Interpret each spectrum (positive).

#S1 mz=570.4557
[57.0703, 13] [C4H9+] [71.0857, 11] [C5H11+] [81.0699, 8] [C6H9+] [85.1011, 7] [C6H13+] [89.0596, 100] [C4H9O2+] [95.0854, 8] [C7H11+] [97.1011, 11] [C7H13+] [99.0802, 6] [C6H11O+] [104.1069, 7] [125.0960, 9] [C8H13O+] [133.0859, 64] [C6H13O3+] [177.1121, 20] [C8H17O4+] [184.0734, 13] [C9H12O4+•] [189.1122, 14] [C9H17O4+] [277.2153, 9] [C18H29O2+] [295.2262, 8] [C18H31O3+] [371.2264, 17] [C16H35O9+ (loss of C13H29N)] [447.3455, 7]
Annotation: Ion C29H64NO9+, likely [M+NH4]+ of C29H60O9; structure open. Likely class: Organooxygen compounds. Retention time: 5.5 min.
Structure candidates for C29H60O9 [M+NH4]+, most likely first: 0.26 CCCCCCCCCCCC(C)OCCOCCOCCOCCOCCOCCOCCOCCO; 0.14 CCCCCCCCCCCCCOCCOCCOCCOCCOCCOCCOCCOCCO; 0.04 CCCCCCCCCCC(CC)OCCOCCOCCOCCOCCOCCOCCOCCO (in silico); 0.03 CCCCCCC(CCCCCC)OCCOCCOCCOCCOCCOCCOCCOCCO (in silico); 0.53 not listed

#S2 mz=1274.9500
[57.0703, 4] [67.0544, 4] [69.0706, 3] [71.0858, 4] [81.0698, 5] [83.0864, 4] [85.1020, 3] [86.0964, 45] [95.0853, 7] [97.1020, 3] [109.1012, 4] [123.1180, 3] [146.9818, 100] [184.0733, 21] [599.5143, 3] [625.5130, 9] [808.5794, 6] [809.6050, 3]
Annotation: Low-mass fragments fit 95.0853 C7H11+, 86.0964 C5H12N+, 81.0698 C6H9+. No confident formula. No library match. Retention time: 5.5 min.

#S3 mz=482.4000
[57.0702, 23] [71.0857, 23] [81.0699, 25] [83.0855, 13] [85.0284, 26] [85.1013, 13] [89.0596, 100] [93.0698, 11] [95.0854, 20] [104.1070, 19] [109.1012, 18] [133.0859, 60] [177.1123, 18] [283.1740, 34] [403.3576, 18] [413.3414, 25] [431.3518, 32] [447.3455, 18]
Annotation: Low-mass fragments fit 109.1012 C8H13+, 104.1070 C5H14NO+, 95.0854 C7H11+, 93.0698 C7H9+, 89.0596 C4H9O2+, 85.1013 C6H13+, 85.0284 C4H5O2+, 83.0855 C6H11+, 81.0699 C6H9+, 71.0857 C5H11+, 57.0702 C4H9+. Often a marker: 104.1070 (choline), 89.0596 (polyethylene glycol unit); isomers are possible. No confident formula. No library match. Retention time: 5.5 min.

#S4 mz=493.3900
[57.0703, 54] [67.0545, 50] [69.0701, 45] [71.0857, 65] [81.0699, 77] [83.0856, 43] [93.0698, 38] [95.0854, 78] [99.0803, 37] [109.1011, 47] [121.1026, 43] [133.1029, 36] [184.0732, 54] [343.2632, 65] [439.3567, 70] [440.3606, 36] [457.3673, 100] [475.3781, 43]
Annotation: Mass differences fit H2O to 475.3781, 2 H2O to 457.3673, 3 H2O to 439.3567. Low-mass fragments fit 109.1011 C8H13+, 95.0854 C7H11+, 93.0698 C7H9+, 83.0856 C6H11+, 81.0699 C6H9+, 71.0857 C5H11+, 69.0701 C5H9+, 67.0545 C5H7+, 57.0703 C4H9+. No confident formula. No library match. Retention time: 5.5 min.

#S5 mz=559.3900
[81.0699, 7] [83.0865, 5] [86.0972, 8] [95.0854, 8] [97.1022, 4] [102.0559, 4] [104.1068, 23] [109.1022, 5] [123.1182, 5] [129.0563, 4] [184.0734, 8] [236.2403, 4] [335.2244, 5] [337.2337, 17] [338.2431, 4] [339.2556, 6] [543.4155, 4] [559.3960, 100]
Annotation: Low-mass fragments fit 109.1022 C8H13+, 104.1068 C5H14NO+, 102.0559 C4H8NO2+, 97.1022 C7H13+, 95.0854 C7H11+, 86.0972 C5H12N+, 83.0865 C6H11+, 81.0699 C6H9+. Often a marker: 104.1068 (choline); isomers are possible. No confident formula. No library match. Retention time: 5.5 min.

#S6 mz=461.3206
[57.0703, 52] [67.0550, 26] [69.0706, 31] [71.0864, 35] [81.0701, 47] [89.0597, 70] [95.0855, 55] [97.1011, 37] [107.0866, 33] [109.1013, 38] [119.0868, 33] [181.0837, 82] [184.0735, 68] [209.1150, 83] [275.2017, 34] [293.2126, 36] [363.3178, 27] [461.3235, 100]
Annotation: Low-mass fragments fit 109.1013 C8H13+, 107.0866 C8H11+, 97.1011 C7H13+, 95.0855 C7H11+, 89.0597 C4H9O2+, 81.0701 C6H9+, 71.0864 C5H11+, 69.0706 C5H9+, 67.0550 C5H7+, 57.0703 C4H9+. Often a marker: 89.0597 (polyethylene glycol unit); isomers are possible. No confident formula. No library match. Retention time: 5.5 min.

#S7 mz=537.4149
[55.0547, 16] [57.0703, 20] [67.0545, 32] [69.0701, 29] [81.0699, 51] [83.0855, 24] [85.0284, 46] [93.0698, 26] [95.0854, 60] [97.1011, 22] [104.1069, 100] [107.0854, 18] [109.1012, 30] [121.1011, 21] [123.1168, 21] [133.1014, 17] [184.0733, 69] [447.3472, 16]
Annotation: Low-mass fragments fit 133.1014 C10H13+, 123.1168 C9H15+, 121.1011 C9H13+, 109.1012 C8H13+, 107.0854 C8H11+, 104.1069 C5H14NO+, 97.1011 C7H13+, 95.0854 C7H11+, 93.0698 C7H9+, 85.0284 C4H5O2+, 83.0855 C6H11+, 81.0699 C6H9+, 69.0701 C5H9+, 67.0545 C5H7+, 57.0703 C4H9+, 55.0547 C4H7+. Often a marker: 104.1069 (choline); isomers are possible. No confident formula. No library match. Retention time: 5.5 min.

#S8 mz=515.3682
[67.0545, 7] [C5H7+] [69.0701, 5] [C5H9+] [71.0857, 6] [C5H11+] [81.0699, 9] [C6H9+] [83.0857, 6] [C6H11+] [93.0700, 6] [C7H9+] [95.0853, 10] [C7H11+] [97.1019, 5] [C7H13+] [107.0865, 5] [C8H11+] [109.1011, 8] [C8H13+] [119.0853, 5] [C9H11+] [121.1024, 4] [131.0870, 5] [147.1174, 5] [C11H15+] [463.3577, 8] [481.3685, 5] [499.3783, 18] [515.3713, 100] [C32H51O5+ (precursor)]
Annotation: Tentative composition C32H51O5+. Retention time: 5.5 min.

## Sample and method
Organism or sample type: Homo sapiens
Instrument: Q Exactive
Preparation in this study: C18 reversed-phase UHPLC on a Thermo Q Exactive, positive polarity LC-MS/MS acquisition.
Method: C18 RP-UHPLC, positive mode, Q Exactive
Material: blood plasma
Dataset: ONR HumanStudy
